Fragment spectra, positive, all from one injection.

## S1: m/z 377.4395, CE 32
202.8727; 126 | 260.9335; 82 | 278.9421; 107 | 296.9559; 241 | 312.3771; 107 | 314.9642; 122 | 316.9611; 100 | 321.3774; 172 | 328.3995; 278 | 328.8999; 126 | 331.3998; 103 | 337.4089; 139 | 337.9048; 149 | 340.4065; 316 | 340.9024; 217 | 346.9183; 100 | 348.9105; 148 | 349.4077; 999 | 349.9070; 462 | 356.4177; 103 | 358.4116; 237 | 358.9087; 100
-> Neutral losses: C2H4 to 349.4077. The spectrum may be mixed. Observed at 18.8 min.

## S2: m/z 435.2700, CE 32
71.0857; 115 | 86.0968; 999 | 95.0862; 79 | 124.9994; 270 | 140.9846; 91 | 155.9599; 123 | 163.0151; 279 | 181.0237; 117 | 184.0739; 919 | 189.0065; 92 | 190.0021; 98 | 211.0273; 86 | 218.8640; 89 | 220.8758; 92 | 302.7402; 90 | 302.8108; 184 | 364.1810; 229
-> Low-mass fragments fit 86.0968 C5H12N+, 71.0857 C5H11+. Observed at 19.2 min.

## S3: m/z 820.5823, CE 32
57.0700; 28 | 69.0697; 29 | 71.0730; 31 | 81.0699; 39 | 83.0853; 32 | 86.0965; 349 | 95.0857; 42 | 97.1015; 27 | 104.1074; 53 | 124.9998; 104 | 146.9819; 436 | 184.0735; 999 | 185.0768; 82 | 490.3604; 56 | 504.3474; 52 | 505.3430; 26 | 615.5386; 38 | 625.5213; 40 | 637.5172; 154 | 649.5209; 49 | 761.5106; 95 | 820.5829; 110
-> Ion formula probably C45H84NNaO8P+. A better scan would help confirm this. Confidence 0.78. Observed at 18.7 min.
Annotated peaks: 820.5829 = precursor; 761.5106 = C42H75NaO8P+ (C3H9N lost); 649.5209 = C43H69O4+; 146.9819 = C2H5NaO4P+; 104.1074 = C5H14NO+; 95.0857 = C7H11+; 86.0965 = C5H12N+

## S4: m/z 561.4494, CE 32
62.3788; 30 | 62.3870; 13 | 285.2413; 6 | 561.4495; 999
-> Ion formula probably C33H62NaO5+. A better scan would help confirm this. Observed at 18.5 min.

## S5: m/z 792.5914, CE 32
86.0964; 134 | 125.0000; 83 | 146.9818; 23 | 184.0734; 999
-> Probably PC O-38:6, C46H82NO7P, as [M+H]+. Confidence 0.89. Observed at 18.5 min.
Annotated peaks: 184.0734 = C5H15NO4P+; 125.0000 = C2H6O4P+; 86.0964 = C5H12N+

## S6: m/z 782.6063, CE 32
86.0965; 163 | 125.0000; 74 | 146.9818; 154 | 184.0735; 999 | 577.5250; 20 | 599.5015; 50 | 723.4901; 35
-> Ion formula probably C45H85NO7P+. The call may need more than this one scan. Confidence 0.72. Observed at 18.9 min.
Annotated peaks: 184.0735 = C5H15NO4P+; 125.0000 = C2H6O4P+; 86.0965 = C5H12N+

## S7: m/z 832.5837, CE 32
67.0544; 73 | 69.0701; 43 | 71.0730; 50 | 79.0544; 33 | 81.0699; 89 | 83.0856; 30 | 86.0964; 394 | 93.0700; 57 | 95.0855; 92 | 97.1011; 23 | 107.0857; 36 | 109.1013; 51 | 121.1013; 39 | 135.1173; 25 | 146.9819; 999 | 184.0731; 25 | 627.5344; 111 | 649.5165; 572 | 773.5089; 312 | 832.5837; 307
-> Likely formula C46H84NO8P ([M+Na]+, ion C46H84NNaO8P+). Class: Glycerophospholipids. Confidence 0.83. Observed at 18.5 min.
Annotated peaks: 832.5837 = precursor; 773.5089 = C43H75NaO8P+ (C3H9N lost); 146.9819 = C2H5NaO4P+; 109.1013 = C8H13+; 95.0855 = C7H11+; 93.0700 = C7H9+; 86.0964 = C5H12N+; 81.0699 = C6H9+; 69.0701 = C5H9+; 67.0544 = C5H7+

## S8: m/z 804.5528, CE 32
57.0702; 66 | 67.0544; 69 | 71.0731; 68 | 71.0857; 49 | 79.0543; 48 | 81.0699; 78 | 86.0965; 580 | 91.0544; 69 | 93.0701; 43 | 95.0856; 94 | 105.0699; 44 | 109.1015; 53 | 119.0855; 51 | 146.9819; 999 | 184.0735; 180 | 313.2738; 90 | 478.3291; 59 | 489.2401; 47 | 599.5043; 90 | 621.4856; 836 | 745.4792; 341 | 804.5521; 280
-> A weak lead: PC 36:4, C44H80NO8P, [M+Na]+. Confidence 0.58. Observed at 18.5 min.
Annotated peaks: 804.5521 = precursor; 745.4792 = C41H71NaO8P+ (C3H9N lost); 599.5043 = C39H67O4+; 313.2738 = C19H37O3+; 146.9819 = C2H5NaO4P+; 119.0855 = C9H11+; 109.1015 = C8H13+; 105.0699 = C8H9+; 95.0856 = C7H11+; 93.0701 = C7H9+; 91.0544 = C7H7+; 86.0965 = C5H12N+; 81.0699 = C6H9+; 79.0543 = C6H7+; 71.0857 = C5H11+; 67.0544 = C5H7+; 57.0702 = C4H9+

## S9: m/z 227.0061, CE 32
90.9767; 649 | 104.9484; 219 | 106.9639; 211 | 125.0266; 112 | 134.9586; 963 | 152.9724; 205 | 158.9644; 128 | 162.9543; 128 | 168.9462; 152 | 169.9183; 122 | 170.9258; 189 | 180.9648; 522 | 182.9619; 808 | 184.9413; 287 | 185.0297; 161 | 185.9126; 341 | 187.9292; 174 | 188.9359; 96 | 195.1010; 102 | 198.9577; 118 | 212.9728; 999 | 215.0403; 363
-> Reads as inorganic or metal-containing ion. Confidence 0.80. The spectrum may be mixed. Observed at 18.5 min.

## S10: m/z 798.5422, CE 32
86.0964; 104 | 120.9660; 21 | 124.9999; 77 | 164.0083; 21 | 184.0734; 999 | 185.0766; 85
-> Probably PC 34:1, C42H82NO8P, as [M+K]+. This ion alone may not settle the call. Confidence 0.72. The spectrum may be mixed. Observed at 19.0 min.
Annotated peaks: 86.0964 = C5H12N+

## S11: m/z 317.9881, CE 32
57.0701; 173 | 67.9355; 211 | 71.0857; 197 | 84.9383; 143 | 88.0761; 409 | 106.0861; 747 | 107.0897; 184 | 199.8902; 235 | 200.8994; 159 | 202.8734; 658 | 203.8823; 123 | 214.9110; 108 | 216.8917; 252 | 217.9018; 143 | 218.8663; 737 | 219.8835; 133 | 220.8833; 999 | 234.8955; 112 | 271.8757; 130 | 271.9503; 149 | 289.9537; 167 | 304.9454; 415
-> Reads as inorganic or metal-containing ion. Confidence 0.80. The spectrum may be mixed. Observed at 18.8 min.

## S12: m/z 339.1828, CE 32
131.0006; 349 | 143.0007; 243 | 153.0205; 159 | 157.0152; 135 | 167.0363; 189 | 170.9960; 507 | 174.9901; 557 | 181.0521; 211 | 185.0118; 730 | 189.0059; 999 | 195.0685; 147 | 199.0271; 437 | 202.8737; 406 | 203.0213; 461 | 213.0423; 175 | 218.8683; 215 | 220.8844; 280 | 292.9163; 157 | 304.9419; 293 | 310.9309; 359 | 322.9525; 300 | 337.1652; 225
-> Likely nickel adduct ion: NiC18H33O2+. Confidence 0.64. Observed at 18.6 min.

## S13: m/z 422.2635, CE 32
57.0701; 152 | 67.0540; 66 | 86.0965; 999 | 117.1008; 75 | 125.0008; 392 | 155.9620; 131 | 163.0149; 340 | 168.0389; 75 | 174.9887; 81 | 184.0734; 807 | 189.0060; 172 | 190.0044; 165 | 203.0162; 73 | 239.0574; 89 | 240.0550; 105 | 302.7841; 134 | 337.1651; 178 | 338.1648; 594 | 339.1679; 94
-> Low-mass fragments fit 86.0965 C5H12N+, 67.0540 C5H7+, 57.0701 C4H9+. Observed at 19.0 min.

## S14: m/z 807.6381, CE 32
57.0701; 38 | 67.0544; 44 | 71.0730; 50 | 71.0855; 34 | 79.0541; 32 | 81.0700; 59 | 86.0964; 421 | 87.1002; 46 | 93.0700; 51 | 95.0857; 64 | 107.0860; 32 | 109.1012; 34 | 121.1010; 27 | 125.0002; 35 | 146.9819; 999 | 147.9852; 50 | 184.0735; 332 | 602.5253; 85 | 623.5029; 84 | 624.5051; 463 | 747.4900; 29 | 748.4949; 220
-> Low-mass fragments fit 95.0857 C7H11+, 93.0700 C7H9+, 86.0964 C5H12N+, 81.0700 C6H9+. The spectrum may be mixed. Observed at 18.5 min.

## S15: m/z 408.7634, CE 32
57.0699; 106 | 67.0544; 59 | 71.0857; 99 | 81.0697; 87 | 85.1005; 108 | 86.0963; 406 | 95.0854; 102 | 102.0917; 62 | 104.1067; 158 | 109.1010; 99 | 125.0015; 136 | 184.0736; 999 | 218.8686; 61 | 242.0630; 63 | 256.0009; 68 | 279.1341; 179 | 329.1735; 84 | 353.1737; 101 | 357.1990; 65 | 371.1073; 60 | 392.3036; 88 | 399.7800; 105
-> Low-mass fragments fit 109.1010 C8H13+, 104.1067 C5H14NO+, 102.0917 C5H12NO+, 95.0854 C7H11+, 86.0963 C5H12N+, 81.0697 C6H9+, 71.0857 C5H11+, 67.0544 C5H7+, 57.0699 C4H9+. Possible markers: 104.1067 (choline). The spectrum may be mixed. Observed at 19.2 min.

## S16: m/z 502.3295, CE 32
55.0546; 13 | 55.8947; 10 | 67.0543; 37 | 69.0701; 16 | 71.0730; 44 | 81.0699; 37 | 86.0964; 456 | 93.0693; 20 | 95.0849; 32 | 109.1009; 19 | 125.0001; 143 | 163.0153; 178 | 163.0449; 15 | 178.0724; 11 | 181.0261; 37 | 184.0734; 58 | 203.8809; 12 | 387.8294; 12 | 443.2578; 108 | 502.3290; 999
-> Likely formula C26H48NO6P ([M+H]+, ion C26H49NO6P+). Confidence 0.72. Observed at 18.9 min.
Annotated peaks: 502.3290 = precursor; 184.0734 = C5H15NO4P+; 181.0261 = C5H10O5P+; 163.0153 = C5H8O4P+; 125.0001 = C2H6O4P+; 109.1009 = C8H13+; 95.0849 = C7H11+; 93.0693 = C7H9+; 86.0964 = C5H12N+; 81.0699 = C6H9+; 67.0543 = C5H7+

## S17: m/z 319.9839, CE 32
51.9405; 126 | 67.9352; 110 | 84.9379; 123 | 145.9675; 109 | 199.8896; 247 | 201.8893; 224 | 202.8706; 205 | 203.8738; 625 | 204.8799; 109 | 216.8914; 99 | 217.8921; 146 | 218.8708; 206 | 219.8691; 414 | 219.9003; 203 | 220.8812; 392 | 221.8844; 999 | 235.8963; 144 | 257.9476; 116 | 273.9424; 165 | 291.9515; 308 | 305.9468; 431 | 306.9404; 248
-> Reads as inorganic or metal-containing ion. Confidence 0.80. Observed at 18.5 min.

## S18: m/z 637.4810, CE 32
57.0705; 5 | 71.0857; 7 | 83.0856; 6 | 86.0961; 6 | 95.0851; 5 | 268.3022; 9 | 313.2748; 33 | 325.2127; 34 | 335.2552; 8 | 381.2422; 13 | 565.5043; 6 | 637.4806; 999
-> Low-mass fragments fit 95.0851 C7H11+, 86.0961 C5H12N+, 83.0856 C6H11+, 71.0857 C5H11+, 57.0705 C4H9+. Possible markers: 86.0961 (leucine or isoleucine immonium). Observed at 18.9 min.

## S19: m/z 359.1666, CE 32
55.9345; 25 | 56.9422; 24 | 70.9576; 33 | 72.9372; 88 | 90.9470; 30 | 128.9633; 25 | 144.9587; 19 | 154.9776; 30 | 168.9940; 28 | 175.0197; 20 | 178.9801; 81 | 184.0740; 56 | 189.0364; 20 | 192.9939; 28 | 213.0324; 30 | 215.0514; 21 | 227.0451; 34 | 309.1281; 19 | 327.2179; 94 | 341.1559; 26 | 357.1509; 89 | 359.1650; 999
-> Neutral losses: H2O to 341.1559. Observed at 18.8 min.

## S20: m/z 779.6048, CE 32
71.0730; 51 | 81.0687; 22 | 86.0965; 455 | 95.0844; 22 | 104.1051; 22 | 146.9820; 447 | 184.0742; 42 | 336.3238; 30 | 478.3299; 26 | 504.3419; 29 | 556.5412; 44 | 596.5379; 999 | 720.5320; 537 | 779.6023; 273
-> Likely formula C43H85N2O6P ([M+Na]+, ion C43H85N2NaO6P+). Class: Sphingolipids. Confidence 0.87. Observed at 18.6 min.
Annotated peaks: 779.6023 = precursor; 720.5320 = C40H76NNaO6P+ (C3H9N lost); 596.5379 = C38H71NNaO2+; 146.9820 = C2H5NaO4P+; 86.0965 = C5H12N+

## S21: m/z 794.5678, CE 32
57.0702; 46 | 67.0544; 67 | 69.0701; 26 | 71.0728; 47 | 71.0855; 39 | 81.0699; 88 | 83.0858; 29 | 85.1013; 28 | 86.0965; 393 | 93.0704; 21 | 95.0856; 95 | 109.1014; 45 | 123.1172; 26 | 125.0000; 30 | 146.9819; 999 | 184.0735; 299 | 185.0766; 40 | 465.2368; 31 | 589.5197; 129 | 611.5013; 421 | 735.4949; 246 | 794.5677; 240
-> Ion formula probably C43H82NNaO8P+. Confidence 0.67. Observed at 18.5 min.
Annotated peaks: 794.5677 = precursor; 735.4949 = C40H73NaO8P+ (C3H9N lost); 589.5197 = C38H69O4+; 146.9819 = C2H5NaO4P+; 109.1014 = C8H13+; 95.0856 = C7H11+; 86.0965 = C5H12N+; 81.0699 = C6H9+; 67.0544 = C5H7+; 57.0702 = C4H9+

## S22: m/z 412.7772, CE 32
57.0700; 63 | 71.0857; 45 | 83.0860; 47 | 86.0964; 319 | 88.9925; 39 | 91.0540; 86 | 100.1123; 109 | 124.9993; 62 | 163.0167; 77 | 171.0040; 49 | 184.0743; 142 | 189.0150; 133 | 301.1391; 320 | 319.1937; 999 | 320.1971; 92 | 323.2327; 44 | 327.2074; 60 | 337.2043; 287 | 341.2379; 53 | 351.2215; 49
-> Low-mass fragments fit 100.1123 C6H14N+, 91.0540 C7H7+, 86.0964 C5H12N+, 57.0700 C4H9+. Observed at 18.9 min.

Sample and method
Sample origin: Homo sapiens
Mass spectrometer: Thermo Q Exactive HF-X Orbitrap
Material: NIST SRM 1950 blood plasma
Run type: standard
Run details: chromatography: Reversed phase; Acquity UPLC HSS T3 C18 (100 x 2.1mm, 1.8um)
Data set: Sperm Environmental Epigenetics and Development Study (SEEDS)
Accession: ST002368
